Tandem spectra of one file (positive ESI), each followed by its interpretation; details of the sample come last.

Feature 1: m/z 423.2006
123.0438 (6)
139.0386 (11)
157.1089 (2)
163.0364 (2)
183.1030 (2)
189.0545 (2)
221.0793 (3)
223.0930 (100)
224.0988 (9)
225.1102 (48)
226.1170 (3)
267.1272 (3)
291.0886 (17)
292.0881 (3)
Low-mass fragments fit 139.0386 C7H7O3+, 123.0438 C7H7O2+. No formula scored well. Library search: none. Retention 1.3 min.

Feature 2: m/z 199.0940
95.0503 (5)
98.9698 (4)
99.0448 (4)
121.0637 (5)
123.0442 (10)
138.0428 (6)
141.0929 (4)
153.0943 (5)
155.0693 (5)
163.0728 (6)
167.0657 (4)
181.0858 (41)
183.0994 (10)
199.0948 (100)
Best ion formula, uncertain: C8H16NaO4+. Retention 1.3 min.

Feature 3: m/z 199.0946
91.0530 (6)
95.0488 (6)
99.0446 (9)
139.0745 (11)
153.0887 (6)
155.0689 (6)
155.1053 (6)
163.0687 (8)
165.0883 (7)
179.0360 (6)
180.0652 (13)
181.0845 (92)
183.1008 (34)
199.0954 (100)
Neutral losses: H2O to 181.0845. Low-mass fragments fit 95.0488 C6H7O+. No formula scored well. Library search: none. Retention 1.3 min.

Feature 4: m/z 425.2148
123.0428 (8) [C7H7O2+]
139.0384 (22) [C7H7O3+]
147.0447 (3)
161.0582 (2)
165.0534 (7) [C9H9O3+]
223.0937 (100) [C10H16NaO4+]
224.0966 (10)
225.1102 (60)
226.1133 (4)
227.0896 (4)
273.0719 (3)
291.0869 (38)
292.0922 (5)
293.0929 (2)
Best ion formula, uncertain: C20H34NaO8+. A better scan would help confirm this. Retention 1.3 min.

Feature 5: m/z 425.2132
123.0439 (10) [C7H7O2+]
139.0380 (20) [C7H7O3+]
165.0537 (5) [C9H9O3+]
205.0837 (3)
207.0650 (3)
223.0940 (100) [C10H16NaO4+]
224.0972 (10)
225.1089 (51) [C10H18NaO4+]
226.1129 (6)
227.0871 (4)
227.1190 (2)
249.0764 (2)
291.0855 (36)
292.0924 (7)
Best ion formula, uncertain: C20H34NaO8+. A better scan would help confirm this. Retention 1.3 min.

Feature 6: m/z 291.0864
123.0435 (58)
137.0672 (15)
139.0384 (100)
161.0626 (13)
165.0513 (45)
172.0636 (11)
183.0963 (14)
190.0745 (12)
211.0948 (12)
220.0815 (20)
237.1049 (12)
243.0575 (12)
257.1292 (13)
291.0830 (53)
Low-mass fragments fit 139.0384 C7H7O3+, 123.0435 C7H7O2+. No formula scored well. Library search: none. Retention 1.4 min.

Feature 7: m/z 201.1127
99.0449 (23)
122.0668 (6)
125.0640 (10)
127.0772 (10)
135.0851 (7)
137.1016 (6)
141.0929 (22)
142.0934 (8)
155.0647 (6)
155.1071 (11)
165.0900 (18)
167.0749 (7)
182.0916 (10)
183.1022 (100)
Composition C10H17O4+; not identified further. A better scan would help confirm this. Retention 1.4 min.

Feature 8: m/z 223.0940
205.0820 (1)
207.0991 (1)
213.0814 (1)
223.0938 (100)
Composition C10H16NaO4+; not identified further. Retention 1.4 min.

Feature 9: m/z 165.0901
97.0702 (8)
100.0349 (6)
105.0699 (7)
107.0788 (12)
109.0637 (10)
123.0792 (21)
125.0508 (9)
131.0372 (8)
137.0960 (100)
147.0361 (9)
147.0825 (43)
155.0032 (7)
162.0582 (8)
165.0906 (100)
Neutral losses: CO to 137.0960, C2H2O to 123.0792. Low-mass fragments fit 137.0960 C9H13O+, 105.0699 C8H9+. No formula scored well. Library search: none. Retention 1.4 min.

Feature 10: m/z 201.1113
99.0451 (12)
123.0791 (5) [C8H11O+ (C2H6O3 lost)]
125.0570 (8)
127.0745 (7) [C7H11O2+ (C3H6O2 lost)]
137.0934 (6)
141.0880 (13)
143.1073 (4)
150.0628 (5)
155.1051 (12)
165.0920 (17)
167.0716 (5)
182.0866 (12)
183.1016 (100) [C10H15O3+ (H2O lost)]
184.1051 (10)
C10H17O4+; most likely C10H16O4 as [M+H]+. No structure assigned. A better scan would help confirm this. Retention 1.4 min.

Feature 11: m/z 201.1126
95.0876 (7)
97.0654 (12) [C6H9O+]
99.0435 (20) [C5H7O2+]
123.0808 (6) [C8H11O+ (C2H6O3 lost)]
127.0743 (8) [C7H11O2+ (C3H6O2 lost)]
129.0434 (8)
137.0968 (11)
141.0892 (23)
155.1077 (19)
165.0556 (9)
165.0871 (17)
167.0648 (7)
183.1007 (100) [C10H15O3+ (H2O lost)]
184.1033 (7)
Best ion formula, uncertain: C10H17O4+. Retention 1.4 min.

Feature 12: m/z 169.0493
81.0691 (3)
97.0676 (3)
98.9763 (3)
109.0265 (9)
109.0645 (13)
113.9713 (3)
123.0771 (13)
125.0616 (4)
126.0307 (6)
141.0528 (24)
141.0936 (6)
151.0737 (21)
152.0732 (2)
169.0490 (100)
Best ion formula, uncertain: C8H9O4+. Retention 1.4 min.

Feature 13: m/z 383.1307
81.0699 (6) [C6H9+]
156.0729 (5)
181.0944 (5)
183.0988 (51) [C8H16NaO3+]
220.0651 (7)
221.0811 (7) [C12H13O4+]
223.0934 (100) [C10H16NaO4+]
224.0993 (11)
225.1098 (16) [C10H18NaO4+]
231.0594 (4)
243.0452 (4)
257.0708 (6)
269.0134 (4)
383.1307 (97) [C16H24NaO9+ (precursor)]
Best ion formula, uncertain: C16H24NaO9+. Retention 1.4 min.

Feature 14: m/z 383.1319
86.0593 (5)
181.0857 (5) [C10H13O3+]
183.0990 (36) [C8H16NaO3+]
209.0591 (5) [C14H9O2+]
209.0973 (6)
220.0685 (5)
221.1309 (6)
223.0929 (100) [C10H16NaO4+]
224.1001 (11)
225.1080 (11)
233.0699 (6)
234.0815 (5)
352.1063 (5)
383.1295 (62) [C16H24NaO9+ (precursor)]
Best ion formula, uncertain: C16H24NaO9+. A better scan would help confirm this. Retention 1.4 min.
Ranked candidates for C16H24O9 [M+Na]+: 10% Deoxyloganic acid (Not validated), CC1CCC2C(C(=O)O)=COC(OC3OC(CO)C(O)C(O)C3O)C12; 90% other

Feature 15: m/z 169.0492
93.0325 (2) [C6H5O+ (C2H4O3 lost)]
107.0818 (3)
109.0259 (6)
109.0640 (9)
110.0288 (2)
111.0436 (6) [C6H7O2+ (C2H2O2 lost)]
112.0472 (3)
123.0795 (10)
126.0308 (6) [C6H6O3+•]
141.0543 (41) [C7H9O3+ (CO lost)]
150.0621 (2)
151.0753 (17)
154.0231 (2)
169.0492 (100) [C8H9O4+ (precursor)]
C8H9O4+; most likely C8H8O4 as [M+H]+. No structure assigned. Retention 1.4 min.

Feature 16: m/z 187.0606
99.0790 (6)
101.0188 (10)
109.0638 (13) [C7H9O+ (CH2O4 lost)]
111.0451 (10)
127.0377 (18) [C6H7O3+ (C2H4O2 lost)]
141.0538 (29) [C7H9O3+ (CH2O2 lost)]
149.0938 (6)
151.0738 (16)
155.0341 (100) [C7H7O4+ (CH4O lost)]
155.9818 (7)
156.0363 (9)
169.0855 (24)
183.0305 (6)
187.0620 (35)
C8H11O5+; most likely C8H10O5 as [M+H]+. No structure assigned. A better scan would help confirm this. Retention 1.6 min.
Ranked candidates for C8H10O5 [M+H]+: 12% methyl 2-(3-methoxy-5-oxo-2H-furan-2-yl)acetate, COC(=O)CC1OC(=O)C=C1OC; 3% methyl 4-methoxy-2-methyl-5-oxo-2H-furan-3-carboxylate, COC(=O)C1=C(OC)C(=O)OC1C; 85% other

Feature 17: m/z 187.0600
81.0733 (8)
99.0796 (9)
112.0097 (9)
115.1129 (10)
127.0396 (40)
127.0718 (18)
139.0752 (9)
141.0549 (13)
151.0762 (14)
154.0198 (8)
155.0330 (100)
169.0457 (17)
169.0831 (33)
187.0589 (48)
C8H11O5+; most likely C8H10O5 as [M+H]+. No structure assigned. Retention 1.6 min.

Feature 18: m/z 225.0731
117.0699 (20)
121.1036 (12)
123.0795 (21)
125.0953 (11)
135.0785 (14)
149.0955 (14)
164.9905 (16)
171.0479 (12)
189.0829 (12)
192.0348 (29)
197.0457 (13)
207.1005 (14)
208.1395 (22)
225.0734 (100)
Best ion formula, uncertain: C9H14NaO5+. This spectrum alone may not be enough to confirm it. Retention 1.6 min.

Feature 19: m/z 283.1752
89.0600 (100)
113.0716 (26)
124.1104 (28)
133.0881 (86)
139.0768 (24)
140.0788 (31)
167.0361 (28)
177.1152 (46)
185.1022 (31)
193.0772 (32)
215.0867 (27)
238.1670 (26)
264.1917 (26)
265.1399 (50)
[M+H]+ of C12H26O7; best candidate, uncertain: Hexaethylene glycol, OCCOCCOCCOCCOCCOCCO. Retention 1.6 min.

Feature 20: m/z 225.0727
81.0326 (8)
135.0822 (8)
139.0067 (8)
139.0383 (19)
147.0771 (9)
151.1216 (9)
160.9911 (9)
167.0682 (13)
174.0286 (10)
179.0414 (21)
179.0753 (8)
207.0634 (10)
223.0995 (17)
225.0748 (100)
No formula scored well. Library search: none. Retention 1.6 min.

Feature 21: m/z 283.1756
83.0547 (13)
89.0594 (100) [C4H9O2+]
90.0641 (16)
101.0589 (18) [C5H9O2+]
133.0853 (69) [C6H13O3+]
138.0661 (11) [C8H10O2+•]
145.0982 (15)
169.0534 (11)
177.1123 (31) [C8H17O4+]
197.0549 (10)
221.0798 (12)
224.1008 (11)
265.1058 (11)
265.1289 (20)
[M+H]+ of C12H26O7; best candidate, uncertain: Hexaethylene glycol, OCCOCCOCCOCCOCCOCCO. Retention 1.6 min.
Ranked candidates for C12H26O7 [M+H]+: 58% Hexaethylene glycol, OCCOCCOCCOCCOCCOCCO; 42% other

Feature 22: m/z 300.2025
89.0577 (27)
127.0736 (5)
133.0872 (14)
134.0862 (9)
137.0603 (10)
177.1128 (7)
183.1017 (6) [C10H15O3+]
223.0017 (6)
239.1476 (8) [C10H23O6+ (C2H7NO lost)]
277.0171 (5)
281.1359 (13)
283.1739 (100) [C12H27O7+ (NH3 lost)]
284.1786 (14)
298.1706 (6)
[M+NH4]+ of C12H26O7; best candidate, uncertain: Hexaethylene glycol, OCCOCCOCCOCCOCCOCCO. A better scan would help confirm this. Retention 1.6 min.
Ranked candidates for C12H26O7 [M+NH4]+: 54% Hexaethylene glycol, OCCOCCOCCOCCOCCOCCO; 46% other

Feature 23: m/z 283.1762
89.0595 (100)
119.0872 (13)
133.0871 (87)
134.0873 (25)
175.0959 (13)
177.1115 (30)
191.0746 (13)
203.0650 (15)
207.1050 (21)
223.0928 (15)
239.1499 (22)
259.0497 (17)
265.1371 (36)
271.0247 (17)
Best ion formula, uncertain: C12H27O7+. A better scan would help confirm this. Retention 1.6 min.

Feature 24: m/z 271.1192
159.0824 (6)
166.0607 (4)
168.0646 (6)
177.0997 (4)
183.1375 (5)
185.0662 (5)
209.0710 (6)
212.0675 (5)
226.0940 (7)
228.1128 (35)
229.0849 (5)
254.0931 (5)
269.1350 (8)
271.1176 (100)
Best ion formula, uncertain: C14H15N4O2+. Retention 1.6 min.

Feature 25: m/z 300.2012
87.0416 (6)
89.0592 (35) [C4H9O2+]
121.0627 (4)
133.0198 (4)
133.0878 (19)
137.0610 (43)
151.0385 (5)
177.1123 (40)
181.0856 (5)
195.1242 (6)
263.1286 (6)
283.1747 (100) [C12H27O7+ (NH3 lost)]
284.1846 (14)
285.1845 (5)
[M+NH4]+ of C12H26O7; best candidate, uncertain: Hexaethylene glycol, OCCOCCOCCOCCOCCOCCO. Retention 1.6 min.
Ranked candidates for C12H26O7 [M+NH4]+: 58% Hexaethylene glycol, OCCOCCOCCOCCOCCOCCO; 42% other

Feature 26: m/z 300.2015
89.0594 (26) [C4H9O2+]
133.0865 (18) [C6H13O3+]
134.0838 (3)
137.0596 (13) [C8H9O2+]
151.0384 (2)
177.1117 (13)
179.0697 (2)
181.0649 (2)
195.1227 (6) [C8H19O5+]
221.1401 (4)
239.1500 (5)
281.1355 (7)
283.1747 (100) [C12H27O7+ (NH3 lost)]
284.1779 (10)
[M+NH4]+ of C12H26O7; best candidate, uncertain: Hexaethylene glycol, OCCOCCOCCOCCOCCOCCO. A better scan would help confirm this. Retention 1.7 min.
Ranked candidates for C12H26O7 [M+NH4]+: 54% Hexaethylene glycol, OCCOCCOCCOCCOCCOCCO; 46% other

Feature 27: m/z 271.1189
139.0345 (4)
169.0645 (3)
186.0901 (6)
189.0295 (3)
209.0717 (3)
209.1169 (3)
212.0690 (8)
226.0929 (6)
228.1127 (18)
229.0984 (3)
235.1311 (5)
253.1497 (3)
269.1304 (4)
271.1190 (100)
Neutral losses: HNCO to 228.1127. No formula scored well. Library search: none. Retention 1.7 min.

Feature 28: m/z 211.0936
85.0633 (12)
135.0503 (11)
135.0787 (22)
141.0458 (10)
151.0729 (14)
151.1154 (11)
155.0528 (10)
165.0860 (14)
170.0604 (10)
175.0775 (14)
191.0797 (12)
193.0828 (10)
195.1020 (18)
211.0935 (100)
Best ion formula, uncertain: C9H16NaO4+. This spectrum alone may not be enough to confirm it. Retention 1.7 min.

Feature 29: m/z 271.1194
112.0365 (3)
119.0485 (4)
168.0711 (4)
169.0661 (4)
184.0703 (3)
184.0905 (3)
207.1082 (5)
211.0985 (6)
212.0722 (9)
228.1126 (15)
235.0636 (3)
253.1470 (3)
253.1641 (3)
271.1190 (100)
Neutral losses: HNCO to 228.1126, C2H4O2 to 211.0985. No formula scored well. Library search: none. Retention 1.7 min.
